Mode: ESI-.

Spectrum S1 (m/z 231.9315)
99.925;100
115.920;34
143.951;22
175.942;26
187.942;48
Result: Likely inorganic or metal-containing ion. Confidence 0.65. Retention 3.3 min. CE 57.

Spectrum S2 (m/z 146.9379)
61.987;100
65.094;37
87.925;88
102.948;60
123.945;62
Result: Likely inorganic or metal-containing ion. Confidence 0.80. Retention 3.3 min. CE 57.

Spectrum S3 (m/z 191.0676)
57.034;6 C3H5O-
85.029;27 C4H5O2-
87.008;45 C3H3O3-
102.948;6
111.008;100 C5H3O3- (loss of CH8N2O2)
111.028;2
129.019;6 C5H5O4- (loss of CH6N2O)
173.009;2
Result: Tentative composition C6H11N2O5-. Confidence 0.80. The spectrum may be mixed. Retention 3.3 min. CE 57.

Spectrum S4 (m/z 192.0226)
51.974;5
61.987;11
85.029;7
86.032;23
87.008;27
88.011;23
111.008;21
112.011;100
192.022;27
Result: Tentative composition C6H7O7-. What was isolated is the M+1 isotope of that ion. Retention 3.3 min. CE 57.

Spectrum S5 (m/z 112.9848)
68.995;100 CF3- (loss of CO2)
112.985;4 precursor
Result: [M-H]- of C2HF3O2, probably Trifluoroacetic acid, O=C(O)C(F)(F)F. Class: Carboxylic acids and derivatives. This scan alone may not settle the call. Confidence 0.77. Retention 3.3 min. CE 57.
Possible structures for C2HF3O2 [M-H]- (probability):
- Trifluoroacetic acid, O=C(O)C(F)(F)F (77%)
- none of these (23%)

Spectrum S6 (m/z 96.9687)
78.958;100 CClO2- (loss of H2O)
79.956;2
96.969;11 precursor
Result: Tentative composition CH2ClO3-. This scan alone may not settle the call. Confidence 0.79. Retention 3.3 min. CE 57.

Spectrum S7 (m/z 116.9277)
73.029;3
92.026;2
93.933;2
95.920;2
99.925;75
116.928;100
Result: Likely inorganic or metal-containing ion. Confidence 0.65. Retention 3.3 min. CE 57.

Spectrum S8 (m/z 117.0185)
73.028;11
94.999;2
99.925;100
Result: Tentative composition C4H5O4-. The spectrum may be mixed. Retention 3.3 min. CE 57.

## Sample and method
Instrument: Thermo Q Exactive HF hybrid Orbitrap
Dose: 20 µM
Medium: Brain Heart Infusion
Treatment: Alosetronmonohydrochloride
Run type: medium control
Material: bacterial growth medium
Dataset: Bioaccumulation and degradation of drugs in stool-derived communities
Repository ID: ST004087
